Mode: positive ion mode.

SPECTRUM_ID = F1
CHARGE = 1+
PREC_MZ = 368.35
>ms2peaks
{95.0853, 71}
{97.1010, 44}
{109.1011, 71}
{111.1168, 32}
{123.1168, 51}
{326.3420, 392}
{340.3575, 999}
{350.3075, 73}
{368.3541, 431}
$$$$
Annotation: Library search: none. Formula: undetermined. Small ions: 123.1168 C9H15+, 109.1011 C8H13+, 95.0853 C7H11+. Eluted at 24.1 min.

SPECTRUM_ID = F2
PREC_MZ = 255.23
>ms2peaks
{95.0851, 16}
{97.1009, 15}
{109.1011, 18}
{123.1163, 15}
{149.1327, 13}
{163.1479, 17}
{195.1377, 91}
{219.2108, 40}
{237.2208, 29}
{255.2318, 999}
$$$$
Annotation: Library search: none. Formula: undetermined. Small ions: 123.1163 C9H15+, 109.1011 C8H13+, 97.1009 C7H13+, 95.0851 C7H11+. Eluted at 21.8 min.

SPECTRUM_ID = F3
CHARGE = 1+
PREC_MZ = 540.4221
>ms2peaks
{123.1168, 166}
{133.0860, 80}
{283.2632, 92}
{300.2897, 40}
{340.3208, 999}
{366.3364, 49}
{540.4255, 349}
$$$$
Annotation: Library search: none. Formula: undetermined. Small ions: 133.0860 C6H13O3+, 123.1168 C9H15+. Eluted at 22.4 min.

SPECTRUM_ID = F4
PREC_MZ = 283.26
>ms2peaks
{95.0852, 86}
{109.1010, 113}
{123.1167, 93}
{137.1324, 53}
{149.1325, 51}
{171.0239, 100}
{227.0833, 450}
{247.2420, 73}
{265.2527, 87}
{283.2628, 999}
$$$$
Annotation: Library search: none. Formula: undetermined. Eluted at 16.2 min.

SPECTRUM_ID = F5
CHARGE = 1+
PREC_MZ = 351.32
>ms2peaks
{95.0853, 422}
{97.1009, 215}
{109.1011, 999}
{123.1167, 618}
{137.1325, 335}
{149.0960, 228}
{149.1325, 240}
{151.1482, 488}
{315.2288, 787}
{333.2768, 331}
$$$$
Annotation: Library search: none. Formula: undetermined. Small ions: 151.1482 C11H19+, 149.1325 C11H17+, 149.0960 C10H13O+, 137.1325 C10H17+, 123.1167 C9H15+, 109.1011 C8H13+, 97.1009 C7H13+, 95.0853 C7H11+. Eluted at 17.0 min.

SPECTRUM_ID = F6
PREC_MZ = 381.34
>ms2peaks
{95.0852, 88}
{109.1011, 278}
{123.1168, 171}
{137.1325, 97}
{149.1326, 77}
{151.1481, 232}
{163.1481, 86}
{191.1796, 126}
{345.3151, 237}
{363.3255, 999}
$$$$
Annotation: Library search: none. Formula: undetermined. Small ions: 163.1481 C12H19+, 151.1481 C11H19+, 149.1326 C11H17+, 137.1325 C10H17+, 123.1168 C9H15+, 109.1011 C8H13+, 95.0852 C7H11+. Eluted at 18.2 min.

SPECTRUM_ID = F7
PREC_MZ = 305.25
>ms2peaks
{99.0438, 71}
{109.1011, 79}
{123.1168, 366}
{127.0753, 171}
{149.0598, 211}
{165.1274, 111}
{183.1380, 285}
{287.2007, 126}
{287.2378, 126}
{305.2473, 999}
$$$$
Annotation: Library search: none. Formula: undetermined. Eluted at 15.6 min.

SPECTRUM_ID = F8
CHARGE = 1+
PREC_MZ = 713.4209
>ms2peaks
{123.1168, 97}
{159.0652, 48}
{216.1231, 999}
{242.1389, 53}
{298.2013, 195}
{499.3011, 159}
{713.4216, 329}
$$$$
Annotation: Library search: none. Formula: undetermined. Small ions: 123.1168 C9H15+. Eluted at 14.9 min.

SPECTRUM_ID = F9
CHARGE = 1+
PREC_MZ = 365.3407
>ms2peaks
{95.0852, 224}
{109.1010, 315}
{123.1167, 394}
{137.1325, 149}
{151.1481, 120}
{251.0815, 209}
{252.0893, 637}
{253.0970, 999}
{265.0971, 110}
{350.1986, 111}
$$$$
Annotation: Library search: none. Formula: undetermined. Small ions: 151.1481 C11H19+, 137.1325 C10H17+, 123.1167 C9H15+, 109.1010 C8H13+, 95.0852 C7H11+. Eluted at 24.2 min.

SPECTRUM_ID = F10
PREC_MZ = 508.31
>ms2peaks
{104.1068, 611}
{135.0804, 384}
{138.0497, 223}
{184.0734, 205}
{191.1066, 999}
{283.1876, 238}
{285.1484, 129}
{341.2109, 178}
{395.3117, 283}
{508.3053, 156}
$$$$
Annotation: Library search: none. Formula: undetermined. Small ions: 135.0804 C9H11O+, 104.1068 C5H14NO+. Possible markers: 104.1068 (choline). Eluted at 19.2 min.

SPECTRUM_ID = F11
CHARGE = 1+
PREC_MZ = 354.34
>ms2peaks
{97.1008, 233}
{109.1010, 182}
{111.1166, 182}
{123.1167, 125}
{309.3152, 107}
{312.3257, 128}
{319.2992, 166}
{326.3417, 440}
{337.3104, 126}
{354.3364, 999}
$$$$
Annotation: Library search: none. Formula: undetermined. Small ions: 123.1167 C9H15+, 111.1166 C8H15+, 109.1010 C8H13+, 97.1008 C7H13+. Eluted at 22.1 min.

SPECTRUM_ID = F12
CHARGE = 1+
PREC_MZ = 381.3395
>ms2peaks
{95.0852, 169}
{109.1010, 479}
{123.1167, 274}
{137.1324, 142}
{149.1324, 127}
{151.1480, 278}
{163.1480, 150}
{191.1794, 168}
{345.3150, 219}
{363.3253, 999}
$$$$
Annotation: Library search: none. Formula: undetermined. Small ions: 163.1480 C12H19+, 151.1480 C11H19+, 149.1324 C11H17+, 137.1324 C10H17+, 123.1167 C9H15+, 109.1010 C8H13+, 95.0852 C7H11+. Eluted at 17.1 min.

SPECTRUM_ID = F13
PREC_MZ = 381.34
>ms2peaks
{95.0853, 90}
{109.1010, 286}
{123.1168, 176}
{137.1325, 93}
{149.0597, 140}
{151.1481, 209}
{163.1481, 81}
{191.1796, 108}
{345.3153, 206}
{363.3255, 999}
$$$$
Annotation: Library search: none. Formula: undetermined. Small ions: 163.1481 C12H19+, 151.1481 C11H19+, 137.1325 C10H17+, 123.1168 C9H15+, 109.1010 C8H13+, 95.0853 C7H11+. Eluted at 20.3 min.

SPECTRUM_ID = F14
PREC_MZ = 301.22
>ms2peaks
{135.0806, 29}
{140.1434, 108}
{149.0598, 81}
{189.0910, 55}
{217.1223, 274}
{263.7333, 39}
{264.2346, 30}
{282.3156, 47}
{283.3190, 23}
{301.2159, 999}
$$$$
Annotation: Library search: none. Formula: undetermined. Eluted at 16.4 min.

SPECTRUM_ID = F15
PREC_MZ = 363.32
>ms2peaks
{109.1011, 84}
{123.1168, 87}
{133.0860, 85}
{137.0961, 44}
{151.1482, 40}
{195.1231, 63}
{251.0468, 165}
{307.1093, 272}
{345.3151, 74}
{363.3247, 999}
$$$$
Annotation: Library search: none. Formula: undetermined. Small ions: 151.1482 C11H19+, 137.0961 C9H13O+, 133.0860 C6H13O3+, 123.1168 C9H15+, 109.1011 C8H13+. Possible markers: 133.0860 (polyethylene glycol unit). Eluted at 18.1 min.

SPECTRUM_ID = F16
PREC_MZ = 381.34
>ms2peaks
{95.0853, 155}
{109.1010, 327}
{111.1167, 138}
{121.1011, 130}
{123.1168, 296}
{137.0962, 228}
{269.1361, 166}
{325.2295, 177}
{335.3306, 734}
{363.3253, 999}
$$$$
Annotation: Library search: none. Formula: undetermined. Small ions: 137.0962 C9H13O+, 123.1168 C9H15+, 121.1011 C9H13+, 111.1167 C8H15+, 109.1010 C8H13+, 95.0853 C7H11+. Eluted at 24.5 min.

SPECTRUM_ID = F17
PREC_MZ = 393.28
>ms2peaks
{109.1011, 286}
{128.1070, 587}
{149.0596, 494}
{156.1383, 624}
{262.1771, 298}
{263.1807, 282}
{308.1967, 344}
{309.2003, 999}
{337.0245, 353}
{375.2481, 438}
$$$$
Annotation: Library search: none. Formula: undetermined. Small ions: 156.1383 C9H18NO+, 128.1070 C7H14NO+, 109.1011 C8H13+. Eluted at 16.5 min.

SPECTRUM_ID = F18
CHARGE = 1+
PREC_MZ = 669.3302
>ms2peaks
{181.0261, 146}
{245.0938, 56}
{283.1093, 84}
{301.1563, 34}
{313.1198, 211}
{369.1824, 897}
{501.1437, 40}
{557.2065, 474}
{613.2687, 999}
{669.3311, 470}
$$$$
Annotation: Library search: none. Formula: undetermined. Eluted at 24.3 min.

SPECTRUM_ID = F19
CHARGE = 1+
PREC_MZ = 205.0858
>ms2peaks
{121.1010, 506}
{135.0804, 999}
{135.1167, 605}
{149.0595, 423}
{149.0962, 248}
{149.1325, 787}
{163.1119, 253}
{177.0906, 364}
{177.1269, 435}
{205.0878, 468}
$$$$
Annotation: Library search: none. Formula: undetermined. Small ions: 149.0962 C10H13O+, 135.0804 C9H11O+. Eluted at 20.8 min.

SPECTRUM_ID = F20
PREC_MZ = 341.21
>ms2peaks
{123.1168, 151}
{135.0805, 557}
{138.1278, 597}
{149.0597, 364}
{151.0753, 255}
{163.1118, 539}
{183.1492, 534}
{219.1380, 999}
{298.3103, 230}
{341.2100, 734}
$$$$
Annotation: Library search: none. Formula: undetermined. Small ions: 163.1118 C11H15O+, 138.1278 C9H16N+, 135.0805 C9H11O+, 123.1168 C9H15+. Eluted at 15.7 min.

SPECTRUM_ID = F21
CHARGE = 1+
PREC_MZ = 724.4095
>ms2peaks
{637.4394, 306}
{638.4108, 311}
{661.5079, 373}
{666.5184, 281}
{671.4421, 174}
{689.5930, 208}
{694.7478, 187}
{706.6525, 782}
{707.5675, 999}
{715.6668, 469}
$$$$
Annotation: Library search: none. Formula: undetermined. Eluted at 20.7 min.

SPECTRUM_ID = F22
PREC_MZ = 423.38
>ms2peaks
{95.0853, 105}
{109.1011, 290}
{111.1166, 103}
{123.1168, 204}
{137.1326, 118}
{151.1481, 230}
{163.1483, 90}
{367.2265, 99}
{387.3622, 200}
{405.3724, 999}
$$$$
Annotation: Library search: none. Formula: undetermined. Small ions: 163.1483 C12H19+, 151.1481 C11H19+, 137.1326 C10H17+, 123.1168 C9H15+, 111.1166 C8H15+, 109.1011 C8H13+, 95.0853 C7H11+. Eluted at 23.4 min.

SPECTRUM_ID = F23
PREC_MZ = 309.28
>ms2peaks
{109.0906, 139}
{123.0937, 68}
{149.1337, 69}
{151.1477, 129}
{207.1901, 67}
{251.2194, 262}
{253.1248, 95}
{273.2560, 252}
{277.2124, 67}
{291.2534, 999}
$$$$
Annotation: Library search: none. Formula: undetermined. Small ions: 151.1477 C11H19+. Eluted at 16.3 min.

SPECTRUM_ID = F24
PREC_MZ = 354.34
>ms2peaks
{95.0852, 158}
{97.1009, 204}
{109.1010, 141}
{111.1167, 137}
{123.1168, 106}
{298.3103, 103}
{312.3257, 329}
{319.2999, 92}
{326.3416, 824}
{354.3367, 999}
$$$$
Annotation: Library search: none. Formula: undetermined. Small ions: 123.1168 C9H15+, 111.1167 C8H15+, 109.1010 C8H13+, 97.1009 C7H13+, 95.0852 C7H11+. Eluted at 21.0 min.

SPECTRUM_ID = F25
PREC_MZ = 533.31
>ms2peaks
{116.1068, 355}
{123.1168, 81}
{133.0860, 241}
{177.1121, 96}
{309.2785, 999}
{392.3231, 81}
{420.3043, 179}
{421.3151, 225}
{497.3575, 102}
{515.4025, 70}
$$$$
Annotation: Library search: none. Formula: undetermined. Small ions: 133.0860 C6H13O3+, 123.1168 C9H15+. Possible markers: 133.0860 (polyethylene glycol unit). Eluted at 22.5 min.

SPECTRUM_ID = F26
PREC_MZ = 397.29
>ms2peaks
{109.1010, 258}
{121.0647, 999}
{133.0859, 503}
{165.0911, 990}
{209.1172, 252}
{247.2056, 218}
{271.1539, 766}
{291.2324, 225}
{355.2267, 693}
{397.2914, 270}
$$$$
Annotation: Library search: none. Formula: undetermined. Small ions: 133.0859 C6H13O3+, 121.0647 C8H9O+, 109.1010 C8H13+. Possible markers: 133.0859 (polyethylene glycol unit). Eluted at 17.5 min.

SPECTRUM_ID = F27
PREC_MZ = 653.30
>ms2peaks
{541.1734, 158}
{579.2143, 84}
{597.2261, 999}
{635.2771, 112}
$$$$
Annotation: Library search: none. Formula: undetermined. Eluted at 15.7 min.

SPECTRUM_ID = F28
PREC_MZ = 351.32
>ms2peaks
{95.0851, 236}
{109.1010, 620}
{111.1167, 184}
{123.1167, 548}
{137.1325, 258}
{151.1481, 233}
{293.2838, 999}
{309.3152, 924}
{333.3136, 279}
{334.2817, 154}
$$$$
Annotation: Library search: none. Formula: undetermined. Small ions: 151.1481 C11H19+, 137.1325 C10H17+, 123.1167 C9H15+, 111.1167 C8H15+, 109.1010 C8H13+, 95.0851 C7H11+. Eluted at 25.6 min.

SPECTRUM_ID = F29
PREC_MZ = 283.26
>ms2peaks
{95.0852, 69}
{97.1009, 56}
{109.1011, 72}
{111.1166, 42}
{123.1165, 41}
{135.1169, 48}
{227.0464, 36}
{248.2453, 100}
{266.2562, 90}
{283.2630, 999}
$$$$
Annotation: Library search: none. Formula: undetermined. Eluted at 21.5 min.

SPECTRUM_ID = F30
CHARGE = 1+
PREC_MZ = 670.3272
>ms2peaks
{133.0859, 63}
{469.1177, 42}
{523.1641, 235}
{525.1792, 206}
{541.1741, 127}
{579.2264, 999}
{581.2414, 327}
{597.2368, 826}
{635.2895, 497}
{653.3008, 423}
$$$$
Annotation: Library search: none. Formula: undetermined. Small ions: 133.0859 C6H13O3+. Eluted at 16.2 min.

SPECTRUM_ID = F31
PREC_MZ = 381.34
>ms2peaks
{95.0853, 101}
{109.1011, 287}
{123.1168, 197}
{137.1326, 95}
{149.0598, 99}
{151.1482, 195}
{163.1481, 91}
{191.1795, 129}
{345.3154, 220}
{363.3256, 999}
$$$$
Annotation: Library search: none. Formula: undetermined. Small ions: 163.1481 C12H19+, 151.1482 C11H19+, 137.1326 C10H17+, 123.1168 C9H15+, 109.1011 C8H13+, 95.0853 C7H11+. Eluted at 19.3 min.

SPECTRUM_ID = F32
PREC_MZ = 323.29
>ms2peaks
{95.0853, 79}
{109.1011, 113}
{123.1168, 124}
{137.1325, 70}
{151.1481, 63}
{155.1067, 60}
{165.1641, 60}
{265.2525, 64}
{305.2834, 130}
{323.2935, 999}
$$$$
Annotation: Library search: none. Formula: undetermined. Small ions: 123.1168 C9H15+, 109.1011 C8H13+, 95.0853 C7H11+. Eluted at 24.7 min.

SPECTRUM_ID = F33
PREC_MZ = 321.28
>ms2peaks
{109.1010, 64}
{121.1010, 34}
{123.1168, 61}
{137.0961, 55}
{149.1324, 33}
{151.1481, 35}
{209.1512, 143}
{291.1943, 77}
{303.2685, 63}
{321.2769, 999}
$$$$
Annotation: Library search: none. Formula: undetermined. Small ions: 151.1481 C11H19+, 149.1324 C11H17+, 137.0961 C9H13O+, 123.1168 C9H15+, 121.1010 C9H13+, 109.1010 C8H13+. Eluted at 15.9 min.

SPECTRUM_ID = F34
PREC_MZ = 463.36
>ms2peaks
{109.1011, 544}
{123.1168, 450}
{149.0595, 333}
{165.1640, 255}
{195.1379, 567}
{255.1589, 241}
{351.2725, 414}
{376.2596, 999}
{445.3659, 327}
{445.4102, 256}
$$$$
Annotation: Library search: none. Formula: undetermined. Small ions: 165.1640 C12H21+, 123.1168 C9H15+, 109.1011 C8H13+. Eluted at 18.6 min.

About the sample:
Organism: Homo sapiens
Acquired on: LTQ Orbitrap Velos
Sample metadata: method: lipidomics, positive mode, HSS T3 column, LTQ Orbitrap Velos; material: primary human microvascular endothelial cells; extract: MPLEx chloroform phase (lipids); treatment: icMERS-CoV infection; time: 48 h
Study: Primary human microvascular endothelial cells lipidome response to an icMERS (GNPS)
Tags: omics, lipidomics, MERS-CoV
Accession: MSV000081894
